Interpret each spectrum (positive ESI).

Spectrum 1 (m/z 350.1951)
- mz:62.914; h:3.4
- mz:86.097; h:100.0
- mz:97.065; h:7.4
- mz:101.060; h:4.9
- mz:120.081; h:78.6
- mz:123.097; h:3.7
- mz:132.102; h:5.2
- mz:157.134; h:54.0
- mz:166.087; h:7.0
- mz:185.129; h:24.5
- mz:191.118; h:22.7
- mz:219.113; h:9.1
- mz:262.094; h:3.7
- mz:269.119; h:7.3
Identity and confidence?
Small ions: 166.087 C9H12NO2+, 157.134 C8H17N2O+, 132.102 C6H14NO2+, 120.081 C8H10N+, 97.065 C6H9O+, 86.097 C5H12N+. RT 264 s.

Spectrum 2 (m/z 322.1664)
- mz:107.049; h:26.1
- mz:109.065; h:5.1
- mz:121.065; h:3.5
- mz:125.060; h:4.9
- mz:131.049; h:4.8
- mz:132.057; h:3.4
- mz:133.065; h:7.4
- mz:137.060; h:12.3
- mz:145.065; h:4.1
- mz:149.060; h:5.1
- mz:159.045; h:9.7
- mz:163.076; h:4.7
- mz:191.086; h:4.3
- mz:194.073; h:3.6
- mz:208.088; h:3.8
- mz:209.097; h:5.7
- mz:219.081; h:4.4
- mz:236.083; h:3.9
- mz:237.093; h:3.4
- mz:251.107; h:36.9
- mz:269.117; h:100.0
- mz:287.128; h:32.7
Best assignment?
C17H24NO5+; most likely C17H20O5 as [M+NH4]+. No structure assigned. RT 263 s.
Candidates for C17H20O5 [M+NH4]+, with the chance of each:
O=C(CCC1C(O)CC2OC(=O)CC21)COc1ccccc1: 0.10
other: 0.90
Annotated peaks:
107.049 C7H7O+
109.065 C7H9O+
125.060 C7H9O2+
131.049 C9H7O+
133.065 C9H9O+
137.060 C8H9O2+
145.065 C10H9O+
149.060 C9H9O2+
159.045 C10H7O2+
163.076 C10H11O2+
191.086 C15H11+
209.097 C15H13O+
219.081 C16H11O+
251.107 C17H15O2+ (H9NO3 lost)
269.117 C17H17O3+ (2 H2O + NH3 lost)
287.128 C17H19O4+ (H2O + NH3 lost)

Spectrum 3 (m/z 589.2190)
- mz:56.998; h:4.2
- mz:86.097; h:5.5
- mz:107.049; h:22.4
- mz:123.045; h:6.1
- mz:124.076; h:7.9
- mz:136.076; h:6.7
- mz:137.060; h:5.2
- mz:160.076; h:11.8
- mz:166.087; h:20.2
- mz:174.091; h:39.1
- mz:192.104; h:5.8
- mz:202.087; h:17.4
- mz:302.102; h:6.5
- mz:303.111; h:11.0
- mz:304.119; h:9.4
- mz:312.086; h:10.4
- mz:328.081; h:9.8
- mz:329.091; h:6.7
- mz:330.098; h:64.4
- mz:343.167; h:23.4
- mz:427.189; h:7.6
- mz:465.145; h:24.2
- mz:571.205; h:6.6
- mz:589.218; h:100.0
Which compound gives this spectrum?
Tentative formulas, best first: C32H33N2O9+, score 0.65. The first would be C32H32N2O9 as [M+H]+. Under C32H33N2O9+: fragments: 427.189 C23H27N2O6+, 343.167 C19H23N2O4+, 330.098 C17H16NO6+, 329.091 C20H13N2O3+, 328.081 C17H14NO6+, 312.086 C17H14NO5+, 304.119 C16H18NO5+, 302.102 C16H16NO5+, 202.087 C12H12NO2+, 174.091 C11H12NO+, 166.087 C9H12NO2+, 160.076 C10H10NO+, 137.060 C8H9O2+, 136.076 C8H10NO+, 124.076 C7H10NO+, 123.045 C7H7O2+, 107.049 C7H7O+, 86.097 C5H12N+. RT 289 s.

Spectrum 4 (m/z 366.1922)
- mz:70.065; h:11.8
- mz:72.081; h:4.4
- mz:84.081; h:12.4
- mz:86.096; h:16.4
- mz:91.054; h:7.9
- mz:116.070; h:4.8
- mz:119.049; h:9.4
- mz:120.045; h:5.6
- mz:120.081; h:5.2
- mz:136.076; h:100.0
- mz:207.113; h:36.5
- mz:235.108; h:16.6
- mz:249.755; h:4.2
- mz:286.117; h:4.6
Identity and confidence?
Ion formula probably C19H28NO6+. This spectrum alone may not be enough to confirm it. RT 229 s.
Candidates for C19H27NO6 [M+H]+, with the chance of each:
Harzianic acid, CCCC=CC=CC(O)=C1C(=O)C(CC(O)(C(=O)O)C(C)C)N(C)C1=O: 0.28
other: 0.72
Annotated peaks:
70.065 C4H8N+
72.081 C4H10N+
84.081 C5H10N+
86.096 C5H12N+
91.054 C7H7+
116.070 C5H10NO2+
119.049 C8H7O+
120.045 C7H6NO+
120.081 C8H10N+
136.076 C8H10NO+

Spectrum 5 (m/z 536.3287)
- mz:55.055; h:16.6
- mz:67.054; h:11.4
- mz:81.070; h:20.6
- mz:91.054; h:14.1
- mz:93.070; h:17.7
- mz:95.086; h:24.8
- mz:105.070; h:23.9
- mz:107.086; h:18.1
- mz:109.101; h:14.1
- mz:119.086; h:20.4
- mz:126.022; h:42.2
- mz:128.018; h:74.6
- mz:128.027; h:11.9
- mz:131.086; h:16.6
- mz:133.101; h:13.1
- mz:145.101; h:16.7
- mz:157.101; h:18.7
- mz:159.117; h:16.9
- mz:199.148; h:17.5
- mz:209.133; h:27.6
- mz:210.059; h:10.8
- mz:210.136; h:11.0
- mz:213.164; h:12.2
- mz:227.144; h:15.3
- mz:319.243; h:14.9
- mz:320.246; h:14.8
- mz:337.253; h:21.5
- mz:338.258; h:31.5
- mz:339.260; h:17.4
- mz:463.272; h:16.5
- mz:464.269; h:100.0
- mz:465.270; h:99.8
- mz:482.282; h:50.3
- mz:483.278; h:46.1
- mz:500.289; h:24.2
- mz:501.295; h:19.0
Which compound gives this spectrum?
Small ions: 159.117 C12H15+, 157.101 C12H13+, 145.101 C11H13+, 133.101 C10H13+, 131.086 C10H11+, 119.086 C9H11+, 109.101 C8H13+, 107.086 C8H11+, 105.070 C8H9+, 95.086 C7H11+, 93.070 C7H9+, 91.054 C7H7+, 81.070 C6H9+, 67.054 C5H7+, 55.055 C4H7+. RT 328 s.

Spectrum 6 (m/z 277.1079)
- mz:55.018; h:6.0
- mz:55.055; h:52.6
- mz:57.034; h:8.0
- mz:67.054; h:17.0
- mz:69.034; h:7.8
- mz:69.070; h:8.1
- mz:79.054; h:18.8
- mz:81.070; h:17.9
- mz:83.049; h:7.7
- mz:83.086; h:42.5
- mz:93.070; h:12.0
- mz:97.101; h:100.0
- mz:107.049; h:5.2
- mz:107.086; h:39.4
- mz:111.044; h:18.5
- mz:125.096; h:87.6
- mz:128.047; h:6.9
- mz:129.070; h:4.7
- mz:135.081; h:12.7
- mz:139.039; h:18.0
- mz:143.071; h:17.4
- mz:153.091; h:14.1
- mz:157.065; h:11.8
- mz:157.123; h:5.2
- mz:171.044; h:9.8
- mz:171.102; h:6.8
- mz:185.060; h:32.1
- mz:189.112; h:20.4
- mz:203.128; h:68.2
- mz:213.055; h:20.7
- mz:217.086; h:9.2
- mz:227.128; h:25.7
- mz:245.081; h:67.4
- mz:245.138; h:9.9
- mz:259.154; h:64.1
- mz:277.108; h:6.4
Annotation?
Ion formula probably C15H17O5+. RT 314 s.
Annotated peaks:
55.018 C3H3O+
55.055 C4H7+
57.034 C3H5O+
67.054 C5H7+
69.034 C4H5O+
69.070 C5H9+
79.054 C6H7+
81.070 C6H9+
83.049 C5H7O+
83.086 C6H11+
93.070 C7H9+
97.101 C7H13+
107.049 C7H7O+
107.086 C8H11+
111.044 C6H7O2+
125.096 C8H13O+
129.070 C10H9+
135.081 C9H11O+
139.039 C7H7O3+
143.071 C7H11O3+
153.091 C9H13O2+
157.065 C11H9O+
171.044 C11H7O2+
185.060 C12H9O2+ (C3H8O3 lost)
213.055 C13H9O3+ (C2H8O2 lost)
217.086 C13H13O3+ (C2H4O2 lost)
245.081 C14H13O4+ (CH4O lost)
277.108 C15H17O5+ (precursor)

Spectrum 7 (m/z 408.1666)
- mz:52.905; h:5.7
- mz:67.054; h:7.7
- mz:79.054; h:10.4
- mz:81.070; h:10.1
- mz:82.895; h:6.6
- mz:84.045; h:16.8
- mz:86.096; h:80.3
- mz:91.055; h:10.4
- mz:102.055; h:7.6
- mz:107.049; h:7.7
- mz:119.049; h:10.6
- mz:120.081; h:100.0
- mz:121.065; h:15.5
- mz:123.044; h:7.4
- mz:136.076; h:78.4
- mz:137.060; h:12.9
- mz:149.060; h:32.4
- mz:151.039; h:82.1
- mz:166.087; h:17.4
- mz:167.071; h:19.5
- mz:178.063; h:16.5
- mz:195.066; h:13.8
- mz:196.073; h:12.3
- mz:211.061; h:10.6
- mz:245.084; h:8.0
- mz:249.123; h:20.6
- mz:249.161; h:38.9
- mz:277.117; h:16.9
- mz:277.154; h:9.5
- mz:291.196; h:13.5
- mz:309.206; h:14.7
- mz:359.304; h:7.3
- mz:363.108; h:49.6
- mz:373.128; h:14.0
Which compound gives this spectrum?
Ion formula probably C20H26NO8+. RT 262 s.
Annotated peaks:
67.054 C5H7+
79.054 C6H7+
81.070 C6H9+
84.045 C4H6NO+
86.096 C5H12N+
91.055 C7H7+
102.055 C4H8NO2+
107.049 C7H7O+
119.049 C8H7O+
120.081 C8H10N+
121.065 C8H9O+
123.044 C7H7O2+
136.076 C8H10NO+
137.060 C8H9O2+
149.060 C9H9O2+
151.039 C8H7O3+
166.087 C9H12NO2+
167.071 C9H11O3+
178.063 C10H10O3+•
195.066 C10H11O4+
196.073 C10H12O4+•
211.061 C10H11O5+
363.108 C18H19O8+ (C2H7N lost)
373.128 C20H21O7+ (H2O + NH3 lost)

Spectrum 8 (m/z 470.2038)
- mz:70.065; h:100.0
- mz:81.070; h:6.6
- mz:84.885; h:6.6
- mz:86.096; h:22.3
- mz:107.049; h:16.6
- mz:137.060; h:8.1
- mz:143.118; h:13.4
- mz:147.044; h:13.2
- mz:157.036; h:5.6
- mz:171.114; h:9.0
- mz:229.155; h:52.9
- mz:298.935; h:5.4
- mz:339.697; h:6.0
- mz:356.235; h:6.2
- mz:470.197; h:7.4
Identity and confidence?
Small ions: 107.049 C7H7O+, 86.096 C5H12N+, 81.070 C6H9+, 70.065 C4H8N+. RT 258 s.

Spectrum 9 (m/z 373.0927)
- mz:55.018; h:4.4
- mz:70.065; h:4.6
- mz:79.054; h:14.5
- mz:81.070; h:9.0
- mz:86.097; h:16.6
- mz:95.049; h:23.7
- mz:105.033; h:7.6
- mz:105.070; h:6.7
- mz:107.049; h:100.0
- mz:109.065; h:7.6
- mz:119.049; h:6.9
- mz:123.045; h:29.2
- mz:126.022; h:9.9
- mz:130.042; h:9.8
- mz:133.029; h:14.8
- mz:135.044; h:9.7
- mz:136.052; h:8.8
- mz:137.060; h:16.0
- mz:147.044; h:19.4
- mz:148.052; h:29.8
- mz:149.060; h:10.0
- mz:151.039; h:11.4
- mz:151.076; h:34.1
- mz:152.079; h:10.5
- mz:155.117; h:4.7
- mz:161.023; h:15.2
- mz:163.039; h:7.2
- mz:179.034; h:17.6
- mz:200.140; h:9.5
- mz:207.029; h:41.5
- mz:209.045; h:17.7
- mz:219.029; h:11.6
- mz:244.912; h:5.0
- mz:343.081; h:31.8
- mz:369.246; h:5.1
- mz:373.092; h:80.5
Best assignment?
Mass differences fit CH2O to 343.081. Small ions: 151.076 C9H11O2+, 123.045 C7H7O2+, 107.049 C7H7O+, 105.070 C8H9+, 95.049 C6H7O+, 86.097 C5H12N+, 81.070 C6H9+, 79.054 C6H7+. Tentative formulas, best first: C11H21N2O10S+, score 0.22. RT 275 s.

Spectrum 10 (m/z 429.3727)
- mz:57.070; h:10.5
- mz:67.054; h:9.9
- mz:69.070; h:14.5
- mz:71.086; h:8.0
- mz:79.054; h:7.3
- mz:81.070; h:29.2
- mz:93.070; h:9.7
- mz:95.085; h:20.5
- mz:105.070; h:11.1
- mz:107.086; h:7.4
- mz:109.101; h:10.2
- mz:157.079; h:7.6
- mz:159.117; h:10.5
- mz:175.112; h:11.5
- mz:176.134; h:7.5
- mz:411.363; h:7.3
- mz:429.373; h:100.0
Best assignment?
Ion formula C29H49O2+; adduct and structure open. This scan alone may not settle the call. RT 600 s.
Annotated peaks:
57.070 C4H9+
67.054 C5H7+
69.070 C5H9+
71.086 C5H11+
79.054 C6H7+
81.070 C6H9+
93.070 C7H9+
95.085 C7H11+
105.070 C8H9+
107.086 C8H11+
109.101 C8H13+
159.117 C12H15+
175.112 C12H15O+
411.363 C29H47O+ (H2O lost)
429.373 C29H49O2+ (precursor)

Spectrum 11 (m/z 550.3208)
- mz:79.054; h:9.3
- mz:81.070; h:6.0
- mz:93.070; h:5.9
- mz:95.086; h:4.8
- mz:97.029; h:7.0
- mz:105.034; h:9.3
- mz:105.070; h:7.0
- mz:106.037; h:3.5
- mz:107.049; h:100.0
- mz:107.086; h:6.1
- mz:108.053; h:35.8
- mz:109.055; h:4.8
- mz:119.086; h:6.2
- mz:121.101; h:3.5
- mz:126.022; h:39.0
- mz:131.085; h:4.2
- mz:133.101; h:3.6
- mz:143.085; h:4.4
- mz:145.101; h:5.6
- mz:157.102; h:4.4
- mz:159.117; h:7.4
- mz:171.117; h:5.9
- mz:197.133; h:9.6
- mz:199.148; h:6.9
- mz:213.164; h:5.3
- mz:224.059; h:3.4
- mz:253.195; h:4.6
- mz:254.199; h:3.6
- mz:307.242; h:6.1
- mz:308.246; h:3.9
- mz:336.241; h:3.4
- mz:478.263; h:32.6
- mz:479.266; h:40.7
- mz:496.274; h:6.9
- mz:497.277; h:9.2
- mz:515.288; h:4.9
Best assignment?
Small ions: 171.117 C13H15+, 159.117 C12H15+, 145.101 C11H13+, 119.086 C9H11+, 107.086 C8H11+, 107.049 C7H7O+, 105.070 C8H9+, 97.029 C5H5O2+, 93.070 C7H9+, 81.070 C6H9+, 79.054 C6H7+. RT 309 s.

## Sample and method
Source: Mus musculus
Instrument: Q Exactive
Study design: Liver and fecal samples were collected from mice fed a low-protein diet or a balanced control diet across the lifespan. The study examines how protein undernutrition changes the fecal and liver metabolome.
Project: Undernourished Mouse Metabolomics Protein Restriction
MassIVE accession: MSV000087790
